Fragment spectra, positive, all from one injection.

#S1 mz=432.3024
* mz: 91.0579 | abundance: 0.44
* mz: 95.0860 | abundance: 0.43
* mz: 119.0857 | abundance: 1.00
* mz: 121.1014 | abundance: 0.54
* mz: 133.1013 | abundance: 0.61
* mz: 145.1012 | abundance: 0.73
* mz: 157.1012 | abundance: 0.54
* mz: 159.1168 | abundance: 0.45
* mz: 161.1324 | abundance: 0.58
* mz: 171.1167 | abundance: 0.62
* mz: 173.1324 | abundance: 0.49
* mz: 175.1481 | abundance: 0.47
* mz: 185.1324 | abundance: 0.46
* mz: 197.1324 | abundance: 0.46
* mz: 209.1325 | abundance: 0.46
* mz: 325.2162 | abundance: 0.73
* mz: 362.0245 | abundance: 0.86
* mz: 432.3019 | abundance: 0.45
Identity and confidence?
Small ions: 173.1324 C13H17+, 171.1167 C13H15+, 161.1324 C12H17+, 159.1168 C12H15+, 157.1012 C12H13+, 145.1012 C11H13+, 133.1013 C10H13+, 121.1014 C9H13+, 119.0857 C9H11+, 95.0860 C7H11+. It comes off at 25.1 min.

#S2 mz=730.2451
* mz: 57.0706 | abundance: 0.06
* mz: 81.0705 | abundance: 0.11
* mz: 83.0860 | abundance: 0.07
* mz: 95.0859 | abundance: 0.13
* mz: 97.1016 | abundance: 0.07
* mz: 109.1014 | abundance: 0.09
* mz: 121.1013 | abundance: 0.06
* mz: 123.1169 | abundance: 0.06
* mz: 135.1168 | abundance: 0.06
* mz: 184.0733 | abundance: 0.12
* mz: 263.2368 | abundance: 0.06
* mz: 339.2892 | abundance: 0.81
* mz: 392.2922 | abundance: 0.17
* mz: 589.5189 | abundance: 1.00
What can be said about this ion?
Small ions: 135.1168 C10H15+, 123.1169 C9H15+, 121.1013 C9H13+, 109.1014 C8H13+, 97.1016 C7H13+, 95.0859 C7H11+, 83.0860 C6H11+, 81.0705 C6H9+, 57.0706 C4H9+. It comes off at 25.2 min.

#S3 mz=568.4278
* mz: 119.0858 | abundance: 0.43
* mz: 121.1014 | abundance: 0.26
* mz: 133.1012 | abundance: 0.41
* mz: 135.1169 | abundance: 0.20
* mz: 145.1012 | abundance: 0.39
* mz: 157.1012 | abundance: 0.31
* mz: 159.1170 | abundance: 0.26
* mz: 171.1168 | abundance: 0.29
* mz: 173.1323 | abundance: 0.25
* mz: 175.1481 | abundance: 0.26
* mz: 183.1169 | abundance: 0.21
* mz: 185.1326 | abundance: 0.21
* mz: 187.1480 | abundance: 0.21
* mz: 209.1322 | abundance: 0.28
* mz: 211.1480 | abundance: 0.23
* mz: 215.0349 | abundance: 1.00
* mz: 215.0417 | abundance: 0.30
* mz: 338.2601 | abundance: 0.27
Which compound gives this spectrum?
Small ions: 173.1323 C13H17+, 171.1168 C13H15+, 159.1170 C12H15+, 157.1012 C12H13+, 145.1012 C11H13+, 135.1169 C10H15+, 133.1012 C10H13+, 121.1014 C9H13+, 119.0858 C9H11+. It comes off at 25.2 min.

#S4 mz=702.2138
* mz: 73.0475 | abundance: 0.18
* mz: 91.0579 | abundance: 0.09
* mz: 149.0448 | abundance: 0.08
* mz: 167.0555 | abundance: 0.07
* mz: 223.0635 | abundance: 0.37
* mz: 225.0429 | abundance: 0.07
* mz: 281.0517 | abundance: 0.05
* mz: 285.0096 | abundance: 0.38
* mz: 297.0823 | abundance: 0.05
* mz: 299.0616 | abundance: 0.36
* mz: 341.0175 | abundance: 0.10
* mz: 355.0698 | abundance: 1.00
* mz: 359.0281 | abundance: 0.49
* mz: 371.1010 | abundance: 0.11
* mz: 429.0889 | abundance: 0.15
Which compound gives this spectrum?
Reads as siloxane background ion. It comes off at 25.2 min.

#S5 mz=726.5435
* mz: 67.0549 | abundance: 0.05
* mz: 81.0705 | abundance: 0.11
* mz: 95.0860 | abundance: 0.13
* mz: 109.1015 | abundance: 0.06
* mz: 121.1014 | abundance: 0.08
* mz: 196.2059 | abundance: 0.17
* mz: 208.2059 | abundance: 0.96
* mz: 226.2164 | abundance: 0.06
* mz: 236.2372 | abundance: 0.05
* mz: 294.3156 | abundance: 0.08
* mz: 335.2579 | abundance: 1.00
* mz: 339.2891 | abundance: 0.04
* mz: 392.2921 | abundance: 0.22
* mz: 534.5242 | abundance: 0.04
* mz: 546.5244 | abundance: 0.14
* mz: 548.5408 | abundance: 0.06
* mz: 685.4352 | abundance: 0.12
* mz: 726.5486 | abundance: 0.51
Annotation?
Likely formula C41H76NO7P ([M+H]+, ion C41H77NO7P+). It comes off at 25.2 min.
Peak assignments: m/z 67.0549 C5H7+; m/z 81.0705 C6H9+; m/z 95.0860 C7H11+; m/z 109.1015 C8H13+; m/z 121.1014 C9H13+; m/z 196.2059 C13H26N+; m/z 208.2059 C14H26N+; m/z 226.2164 C14H28NO+; m/z 236.2372 C16H30N+; m/z 294.3156 C20H40N+; m/z 335.2579 C21H35O3+; m/z 339.2891 C21H39O3+; m/z 392.2921 C20H43NO4P+; m/z 534.5242 C35H68NO2+; m/z 546.5244 C36H68NO2+; m/z 548.5408 C36H70NO2+; m/z 726.5486 precursor

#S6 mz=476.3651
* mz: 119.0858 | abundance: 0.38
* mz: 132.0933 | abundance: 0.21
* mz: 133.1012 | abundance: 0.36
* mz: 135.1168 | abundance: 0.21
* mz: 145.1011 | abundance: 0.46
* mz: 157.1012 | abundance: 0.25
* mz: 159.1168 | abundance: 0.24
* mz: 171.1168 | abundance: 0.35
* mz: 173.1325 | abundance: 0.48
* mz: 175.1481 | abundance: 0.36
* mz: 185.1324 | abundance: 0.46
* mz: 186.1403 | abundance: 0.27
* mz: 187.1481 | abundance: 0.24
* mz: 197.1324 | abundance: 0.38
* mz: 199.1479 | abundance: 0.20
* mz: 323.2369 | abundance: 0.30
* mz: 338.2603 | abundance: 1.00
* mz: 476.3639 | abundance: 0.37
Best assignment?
Ranked ion formulas (unconfirmed): C29H51NO2P+ (score 0.11, explains 100%). Small ions: 173.1325 C13H17+, 171.1168 C13H15+, 159.1168 C12H15+, 157.1012 C12H13+, 145.1011 C11H13+, 135.1168 C10H15+, 133.1012 C10H13+, 119.0858 C9H11+. It comes off at 25.2 min.

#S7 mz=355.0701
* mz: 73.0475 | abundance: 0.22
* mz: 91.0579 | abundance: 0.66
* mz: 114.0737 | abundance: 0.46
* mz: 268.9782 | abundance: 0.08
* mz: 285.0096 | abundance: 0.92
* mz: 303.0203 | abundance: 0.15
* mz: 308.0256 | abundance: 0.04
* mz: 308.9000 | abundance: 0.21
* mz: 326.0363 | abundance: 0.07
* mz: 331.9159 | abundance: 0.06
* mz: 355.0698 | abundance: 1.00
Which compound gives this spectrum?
Reads as siloxane background ion. It comes off at 25.2 min.

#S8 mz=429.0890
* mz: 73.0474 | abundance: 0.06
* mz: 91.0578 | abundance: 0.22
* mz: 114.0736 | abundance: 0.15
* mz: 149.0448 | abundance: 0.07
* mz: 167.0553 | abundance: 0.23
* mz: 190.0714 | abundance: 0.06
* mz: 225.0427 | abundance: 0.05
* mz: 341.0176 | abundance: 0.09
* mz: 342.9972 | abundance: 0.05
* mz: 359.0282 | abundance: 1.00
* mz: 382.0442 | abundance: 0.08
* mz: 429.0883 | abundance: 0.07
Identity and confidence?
Reads as siloxane background ion. It comes off at 25.2 min.

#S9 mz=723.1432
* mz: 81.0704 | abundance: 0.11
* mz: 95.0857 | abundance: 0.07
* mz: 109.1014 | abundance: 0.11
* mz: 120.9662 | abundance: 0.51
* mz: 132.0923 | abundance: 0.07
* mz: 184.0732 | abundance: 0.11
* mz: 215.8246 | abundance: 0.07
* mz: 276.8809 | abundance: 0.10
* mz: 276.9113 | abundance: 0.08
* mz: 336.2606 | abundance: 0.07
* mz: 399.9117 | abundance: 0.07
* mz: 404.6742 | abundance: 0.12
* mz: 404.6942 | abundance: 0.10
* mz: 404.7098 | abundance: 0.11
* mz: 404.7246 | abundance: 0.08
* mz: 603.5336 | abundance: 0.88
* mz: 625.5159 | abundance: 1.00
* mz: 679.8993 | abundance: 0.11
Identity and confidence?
Small ions: 109.1014 C8H13+, 95.0857 C7H11+, 81.0704 C6H9+. It comes off at 25.2 min.

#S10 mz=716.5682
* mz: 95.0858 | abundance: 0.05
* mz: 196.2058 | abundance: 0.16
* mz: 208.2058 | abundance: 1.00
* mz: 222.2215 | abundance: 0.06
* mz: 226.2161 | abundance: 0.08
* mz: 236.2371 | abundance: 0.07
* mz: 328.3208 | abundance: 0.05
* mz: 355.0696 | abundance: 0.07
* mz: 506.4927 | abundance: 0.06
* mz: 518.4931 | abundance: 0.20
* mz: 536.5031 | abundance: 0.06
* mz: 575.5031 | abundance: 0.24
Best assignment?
Probably HexCer 34:1;O3, C40H77NO9, as [M+H]+. It comes off at 25.3 min.
Peak assignments: m/z 95.0858 C7H11+; m/z 196.2058 C13H26N+; m/z 208.2058 C14H26N+; m/z 222.2215 C15H28N+; m/z 226.2161 C14H28NO+; m/z 236.2371 C16H30N+; m/z 328.3208 C20H42NO2+; m/z 506.4927 C33H64NO2+; m/z 518.4931 C34H64NO2+; m/z 536.5031 C34H66NO3+; m/z 575.5031 C37H67O4+

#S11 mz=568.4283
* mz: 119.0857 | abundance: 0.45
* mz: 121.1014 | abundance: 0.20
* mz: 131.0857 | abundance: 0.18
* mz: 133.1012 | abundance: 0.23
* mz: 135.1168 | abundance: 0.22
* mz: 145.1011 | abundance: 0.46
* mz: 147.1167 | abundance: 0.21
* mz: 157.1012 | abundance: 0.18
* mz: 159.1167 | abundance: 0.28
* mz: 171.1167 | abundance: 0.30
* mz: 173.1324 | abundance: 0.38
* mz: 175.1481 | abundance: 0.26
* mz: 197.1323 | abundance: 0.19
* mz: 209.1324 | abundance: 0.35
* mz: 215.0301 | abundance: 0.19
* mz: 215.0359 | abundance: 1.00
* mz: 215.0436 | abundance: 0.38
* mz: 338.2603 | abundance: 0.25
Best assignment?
Small ions: 173.1324 C13H17+, 171.1167 C13H15+, 159.1167 C12H15+, 157.1012 C12H13+, 147.1167 C11H15+, 145.1011 C11H13+, 135.1168 C10H15+, 133.1012 C10H13+, 131.0857 C10H11+, 121.1014 C9H13+, 119.0857 C9H11+. It comes off at 25.3 min.

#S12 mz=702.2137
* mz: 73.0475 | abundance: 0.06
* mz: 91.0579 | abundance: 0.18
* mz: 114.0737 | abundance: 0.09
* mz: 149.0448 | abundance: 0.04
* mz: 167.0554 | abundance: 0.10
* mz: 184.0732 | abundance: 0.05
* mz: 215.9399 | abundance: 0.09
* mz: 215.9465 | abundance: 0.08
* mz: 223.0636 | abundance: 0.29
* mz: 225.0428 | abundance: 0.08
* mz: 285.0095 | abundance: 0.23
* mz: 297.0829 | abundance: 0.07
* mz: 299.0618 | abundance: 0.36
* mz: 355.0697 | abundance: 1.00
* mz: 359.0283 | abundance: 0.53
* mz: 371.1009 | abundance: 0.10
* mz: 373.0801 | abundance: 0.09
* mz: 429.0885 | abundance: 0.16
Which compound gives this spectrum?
Reads as siloxane background ion. It comes off at 25.4 min.

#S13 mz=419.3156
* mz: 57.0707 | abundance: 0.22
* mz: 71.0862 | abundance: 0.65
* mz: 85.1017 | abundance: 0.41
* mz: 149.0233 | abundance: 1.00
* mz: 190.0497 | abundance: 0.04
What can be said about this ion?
Likely formula C26H42O4 ([M+H]+, ion C26H43O4+). It comes off at 25.4 min.
Candidates for C26H42O4 [M+H]+, with the chance of each: Diisononyl phthalate, CC(C)CCCCCCOC(=O)c1ccccc1C(=O)OCCCCCCC(C)C (0.30); Bis(3,5,5-trimethylhexyl) phthalate, CC(CCOC(=O)c1ccccc1C(=O)OCCC(C)CC(C)(C)C)CC(C)(C)C (0.05); bis(2,4-dimethylheptyl) benzene-1,2-dicarboxylate, CCCC(C)CC(C)COC(=O)c1ccccc1C(=O)OCC(C)CC(C)CCC (0.03); something else (0.62)
Peak assignments: m/z 57.0707 C4H9+; m/z 71.0862 C5H11+; m/z 85.1017 C6H13+; m/z 149.0233 C8H5O3+

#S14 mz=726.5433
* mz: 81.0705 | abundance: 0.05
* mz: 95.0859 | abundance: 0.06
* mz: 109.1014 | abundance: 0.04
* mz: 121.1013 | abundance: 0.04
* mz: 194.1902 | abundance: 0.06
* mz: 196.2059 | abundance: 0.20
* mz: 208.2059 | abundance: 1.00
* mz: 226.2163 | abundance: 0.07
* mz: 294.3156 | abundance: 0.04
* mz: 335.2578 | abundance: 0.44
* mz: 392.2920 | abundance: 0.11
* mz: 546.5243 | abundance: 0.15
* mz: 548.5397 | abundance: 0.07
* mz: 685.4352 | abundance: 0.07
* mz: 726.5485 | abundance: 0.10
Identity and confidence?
Likely formula C41H76NO7P ([M+H]+, ion C41H77NO7P+). Class: Glycerophospholipids. It comes off at 25.4 min.
Peak assignments: m/z 81.0705 C6H9+; m/z 95.0859 C7H11+; m/z 109.1014 C8H13+; m/z 121.1013 C9H13+; m/z 194.1902 C13H24N+; m/z 196.2059 C13H26N+; m/z 208.2059 C14H26N+; m/z 226.2163 C14H28NO+; m/z 294.3156 C20H40N+; m/z 335.2578 C21H35O3+; m/z 392.2920 C20H43NO4P+; m/z 546.5243 C36H68NO2+; m/z 548.5397 C36H70NO2+; m/z 726.5485 precursor

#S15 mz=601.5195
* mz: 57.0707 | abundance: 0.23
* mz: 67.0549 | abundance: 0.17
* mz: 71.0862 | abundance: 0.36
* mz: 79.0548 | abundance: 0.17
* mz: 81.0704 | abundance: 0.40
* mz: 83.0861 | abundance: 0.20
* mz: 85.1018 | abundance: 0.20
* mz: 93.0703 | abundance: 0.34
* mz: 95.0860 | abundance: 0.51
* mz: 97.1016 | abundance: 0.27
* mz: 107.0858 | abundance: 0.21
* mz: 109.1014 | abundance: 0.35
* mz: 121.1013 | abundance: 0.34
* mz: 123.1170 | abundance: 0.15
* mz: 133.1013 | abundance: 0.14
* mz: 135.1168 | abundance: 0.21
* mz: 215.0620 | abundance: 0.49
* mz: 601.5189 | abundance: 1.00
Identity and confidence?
Best ion formula, uncertain: C39H69O4+. It comes off at 25.4 min.
Peak assignments: m/z 57.0707 C4H9+; m/z 67.0549 C5H7+; m/z 71.0862 C5H11+; m/z 79.0548 C6H7+; m/z 81.0704 C6H9+; m/z 83.0861 C6H11+; m/z 85.1018 C6H13+; m/z 93.0703 C7H9+; m/z 95.0860 C7H11+; m/z 97.1016 C7H13+; m/z 107.0858 C8H11+; m/z 109.1014 C8H13+; m/z 121.1013 C9H13+; m/z 123.1170 C9H15+; m/z 133.1013 C10H13+; m/z 135.1168 C10H15+; m/z 601.5189 precursor

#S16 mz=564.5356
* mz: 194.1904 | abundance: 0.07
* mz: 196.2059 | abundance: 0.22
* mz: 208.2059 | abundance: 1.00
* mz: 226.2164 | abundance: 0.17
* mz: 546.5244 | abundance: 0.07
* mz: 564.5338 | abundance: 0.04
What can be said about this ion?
Likely formula C36H69NO3 ([M+H]+, ion C36H70NO3+). Class: Sphingolipids. It comes off at 25.4 min.
Peak assignments: m/z 194.1904 C13H24N+; m/z 196.2059 C13H26N+; m/z 208.2059 C14H26N+; m/z 226.2164 C14H28NO+; m/z 546.5244 C36H68NO2+; m/z 564.5338 precursor

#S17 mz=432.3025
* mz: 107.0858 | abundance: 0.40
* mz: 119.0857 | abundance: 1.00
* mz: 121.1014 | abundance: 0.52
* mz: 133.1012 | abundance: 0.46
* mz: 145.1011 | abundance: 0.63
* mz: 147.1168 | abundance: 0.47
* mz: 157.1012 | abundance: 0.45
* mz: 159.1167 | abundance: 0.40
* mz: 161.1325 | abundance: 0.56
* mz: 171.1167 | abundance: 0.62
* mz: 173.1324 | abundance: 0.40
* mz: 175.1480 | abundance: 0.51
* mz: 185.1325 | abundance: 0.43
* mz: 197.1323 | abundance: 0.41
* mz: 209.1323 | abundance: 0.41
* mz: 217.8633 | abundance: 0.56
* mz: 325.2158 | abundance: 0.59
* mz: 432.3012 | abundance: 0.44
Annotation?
Small ions: 173.1324 C13H17+, 171.1167 C13H15+, 161.1325 C12H17+, 159.1167 C12H15+, 157.1012 C12H13+, 147.1168 C11H15+, 145.1011 C11H13+, 133.1012 C10H13+, 121.1014 C9H13+, 119.0857 C9H11+, 107.0858 C8H11+. It comes off at 25.4 min.

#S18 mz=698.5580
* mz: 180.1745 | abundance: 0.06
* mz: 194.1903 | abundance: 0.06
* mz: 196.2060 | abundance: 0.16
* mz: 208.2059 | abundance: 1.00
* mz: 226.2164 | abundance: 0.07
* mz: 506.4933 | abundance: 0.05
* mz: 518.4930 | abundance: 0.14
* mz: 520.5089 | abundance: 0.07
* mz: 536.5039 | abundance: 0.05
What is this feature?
Tentatively the lipid HexCer 34:2;O2 (C40H75NO8, [M+H]+). It comes off at 25.5 min.
Peak assignments: m/z 180.1745 C12H22N+; m/z 194.1903 C13H24N+; m/z 196.2060 C13H26N+; m/z 208.2059 C14H26N+; m/z 226.2164 C14H28NO+; m/z 506.4933 C33H64NO2+; m/z 518.4930 C34H64NO2+; m/z 520.5089 C34H66NO2+; m/z 536.5039 C34H66NO3+

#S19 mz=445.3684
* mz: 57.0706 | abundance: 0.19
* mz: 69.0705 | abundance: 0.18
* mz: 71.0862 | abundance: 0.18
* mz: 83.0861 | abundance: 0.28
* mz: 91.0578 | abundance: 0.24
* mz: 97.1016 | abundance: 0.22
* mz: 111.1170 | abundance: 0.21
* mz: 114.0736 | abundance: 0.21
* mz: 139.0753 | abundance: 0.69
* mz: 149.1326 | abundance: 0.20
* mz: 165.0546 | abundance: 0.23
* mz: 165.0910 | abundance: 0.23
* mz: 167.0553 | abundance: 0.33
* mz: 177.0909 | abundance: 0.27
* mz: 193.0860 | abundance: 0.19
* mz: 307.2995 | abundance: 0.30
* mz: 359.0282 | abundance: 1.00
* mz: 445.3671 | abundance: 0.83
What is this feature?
Likely formula C29H48O3 ([M+H]+, ion C29H49O3+). It comes off at 25.5 min.
Candidates for C29H48O3 [M+H]+, with the chance of each: CCCCCCCCCCCCCCCCCCC=CC(=O)c1ccc(OC)c(OC)c1 (in silico) (0.10); CC(=CC(=O)c1c(C)c(O)c(C)c(C)c1O)CCCC(C)CCCC(C)CCCC(C)C (0.07); something else (0.83)
Peak assignments: m/z 57.0706 C4H9+; m/z 69.0705 C5H9+; m/z 71.0862 C5H11+; m/z 83.0861 C6H11+; m/z 97.1016 C7H13+; m/z 111.1170 C8H15+; m/z 139.0753 C8H11O2+; m/z 149.1326 C11H17+; m/z 165.0546 C9H9O3+; m/z 165.0910 C10H13O2+; m/z 177.0909 C11H13O2+; m/z 193.0860 C11H13O3+; m/z 307.2995 C21H39O+; m/z 445.3671 precursor

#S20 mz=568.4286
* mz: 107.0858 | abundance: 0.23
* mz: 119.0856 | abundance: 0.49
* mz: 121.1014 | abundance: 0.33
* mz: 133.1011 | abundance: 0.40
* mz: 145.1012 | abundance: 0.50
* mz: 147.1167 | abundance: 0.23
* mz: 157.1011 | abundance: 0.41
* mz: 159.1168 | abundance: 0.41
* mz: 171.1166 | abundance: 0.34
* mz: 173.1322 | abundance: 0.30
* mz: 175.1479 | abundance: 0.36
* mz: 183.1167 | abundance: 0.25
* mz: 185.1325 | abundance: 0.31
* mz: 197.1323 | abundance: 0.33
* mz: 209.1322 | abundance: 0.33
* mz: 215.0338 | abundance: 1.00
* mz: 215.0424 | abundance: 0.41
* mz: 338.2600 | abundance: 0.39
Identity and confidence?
Small ions: 173.1322 C13H17+, 171.1166 C13H15+, 159.1168 C12H15+, 157.1011 C12H13+, 147.1167 C11H15+, 145.1012 C11H13+, 133.1011 C10H13+, 121.1014 C9H13+, 119.0856 C9H11+, 107.0858 C8H11+. It comes off at 25.5 min.

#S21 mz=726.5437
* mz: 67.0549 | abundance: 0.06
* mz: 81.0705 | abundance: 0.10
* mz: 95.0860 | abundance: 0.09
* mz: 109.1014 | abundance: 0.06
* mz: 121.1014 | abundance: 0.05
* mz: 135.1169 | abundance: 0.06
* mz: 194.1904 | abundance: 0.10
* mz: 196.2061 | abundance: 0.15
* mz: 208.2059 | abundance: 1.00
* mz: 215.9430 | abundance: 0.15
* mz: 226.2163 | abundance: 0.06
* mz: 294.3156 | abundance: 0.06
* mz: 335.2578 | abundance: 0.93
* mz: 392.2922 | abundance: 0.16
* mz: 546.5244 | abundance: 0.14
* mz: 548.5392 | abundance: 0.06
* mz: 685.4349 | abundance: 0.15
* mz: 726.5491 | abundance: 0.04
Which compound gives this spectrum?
Likely formula C41H76NO7P ([M+H]+, ion C41H77NO7P+). Class: Glycerophospholipids. It comes off at 25.5 min.
Peak assignments: m/z 67.0549 C5H7+; m/z 81.0705 C6H9+; m/z 95.0860 C7H11+; m/z 109.1014 C8H13+; m/z 121.1014 C9H13+; m/z 135.1169 C10H15+; m/z 194.1904 C13H24N+; m/z 196.2061 C13H26N+; m/z 208.2059 C14H26N+; m/z 226.2163 C14H28NO+; m/z 294.3156 C20H40N+; m/z 335.2578 C21H35O3+; m/z 392.2922 C20H43NO4P+; m/z 546.5244 C36H68NO2+; m/z 548.5392 C36H70NO2+; m/z 726.5491 precursor

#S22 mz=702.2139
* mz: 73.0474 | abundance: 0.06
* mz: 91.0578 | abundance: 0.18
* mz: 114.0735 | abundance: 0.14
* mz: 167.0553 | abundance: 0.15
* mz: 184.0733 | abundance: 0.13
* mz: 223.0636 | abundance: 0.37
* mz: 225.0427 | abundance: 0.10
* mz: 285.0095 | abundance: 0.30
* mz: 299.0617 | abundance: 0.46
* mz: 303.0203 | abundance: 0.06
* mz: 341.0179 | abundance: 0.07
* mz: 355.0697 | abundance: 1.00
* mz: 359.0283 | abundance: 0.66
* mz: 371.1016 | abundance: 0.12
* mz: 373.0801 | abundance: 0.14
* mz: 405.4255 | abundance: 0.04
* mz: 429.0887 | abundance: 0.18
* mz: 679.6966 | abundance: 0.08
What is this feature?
Reads as siloxane background ion. It comes off at 25.5 min.

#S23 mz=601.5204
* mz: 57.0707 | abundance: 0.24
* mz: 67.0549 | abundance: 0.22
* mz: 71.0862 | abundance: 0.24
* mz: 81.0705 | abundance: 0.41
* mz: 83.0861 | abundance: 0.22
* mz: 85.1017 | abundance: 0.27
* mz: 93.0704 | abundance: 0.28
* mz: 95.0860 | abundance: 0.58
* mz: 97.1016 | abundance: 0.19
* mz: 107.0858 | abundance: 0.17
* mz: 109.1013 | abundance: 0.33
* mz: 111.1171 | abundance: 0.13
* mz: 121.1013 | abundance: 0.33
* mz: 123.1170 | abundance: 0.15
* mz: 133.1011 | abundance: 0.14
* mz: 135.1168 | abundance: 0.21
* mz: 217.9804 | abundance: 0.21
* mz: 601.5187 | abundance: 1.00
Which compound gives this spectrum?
Likely formula C39H70O5 ([M+H-H2O]+, ion C39H69O4+). It comes off at 25.5 min.
Peak assignments: m/z 57.0707 C4H9+; m/z 67.0549 C5H7+; m/z 71.0862 C5H11+; m/z 81.0705 C6H9+; m/z 83.0861 C6H11+; m/z 85.1017 C6H13+; m/z 93.0704 C7H9+; m/z 95.0860 C7H11+; m/z 97.1016 C7H13+; m/z 107.0858 C8H11+; m/z 109.1013 C8H13+; m/z 111.1171 C8H15+; m/z 121.1013 C9H13+; m/z 123.1170 C9H15+; m/z 133.1011 C10H13+; m/z 135.1168 C10H15+; m/z 601.5187 precursor

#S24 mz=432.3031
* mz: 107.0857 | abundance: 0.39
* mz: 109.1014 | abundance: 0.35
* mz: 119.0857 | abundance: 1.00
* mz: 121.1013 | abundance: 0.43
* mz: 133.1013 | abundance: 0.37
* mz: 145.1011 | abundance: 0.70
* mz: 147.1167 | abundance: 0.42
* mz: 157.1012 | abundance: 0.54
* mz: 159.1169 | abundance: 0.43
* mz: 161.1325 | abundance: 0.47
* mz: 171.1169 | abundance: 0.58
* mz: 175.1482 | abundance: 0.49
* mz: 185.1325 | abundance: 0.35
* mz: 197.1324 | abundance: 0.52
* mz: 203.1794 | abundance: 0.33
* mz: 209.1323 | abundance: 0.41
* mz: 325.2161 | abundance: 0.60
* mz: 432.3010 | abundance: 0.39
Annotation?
Ranked ion formulas (unconfirmed): C27H43ClNO+ (score 0.19, explains 100%). Small ions: 171.1169 C13H15+, 161.1325 C12H17+, 159.1169 C12H15+, 157.1012 C12H13+, 147.1167 C11H15+, 145.1011 C11H13+, 133.1013 C10H13+, 121.1013 C9H13+, 119.0857 C9H11+, 109.1014 C8H13+, 107.0857 C8H11+. It comes off at 25.6 min.

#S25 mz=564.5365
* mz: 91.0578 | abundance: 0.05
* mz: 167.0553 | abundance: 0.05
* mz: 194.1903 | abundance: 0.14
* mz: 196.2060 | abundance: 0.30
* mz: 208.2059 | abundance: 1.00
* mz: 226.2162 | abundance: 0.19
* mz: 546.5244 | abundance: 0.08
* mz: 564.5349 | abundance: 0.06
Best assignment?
Likely formula C36H69NO3 ([M+H]+, ion C36H70NO3+). Class: Sphingolipids. It comes off at 25.6 min.
Peak assignments: m/z 194.1903 C13H24N+; m/z 196.2060 C13H26N+; m/z 208.2059 C14H26N+; m/z 226.2162 C14H28NO+; m/z 546.5244 C36H68NO2+; m/z 564.5349 precursor

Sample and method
Sample origin: Euploea core
Mass spectrometer: Q Exactive
Study design: Untargeted metabolomics of a gut segment (midgut, MG1) from the butterfly Euploea core.
Title: Euploeacore ECMG1gutsegment untargeted mzxml
